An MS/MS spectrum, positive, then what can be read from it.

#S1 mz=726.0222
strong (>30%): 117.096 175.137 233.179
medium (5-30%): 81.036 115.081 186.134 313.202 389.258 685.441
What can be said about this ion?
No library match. No confident formula. tR 7.6 min.

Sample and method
Organism or sample type: Staphylococcus aureus
Mass spectrometer: maXis
Preparation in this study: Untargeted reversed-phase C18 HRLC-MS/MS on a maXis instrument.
This injection: method: RP-C18 untargeted HRLC-MS/MS, maXis; medium: CA-MHB
Data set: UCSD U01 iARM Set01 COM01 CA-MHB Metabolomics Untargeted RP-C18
Keywords: UCSD U01
MassIVE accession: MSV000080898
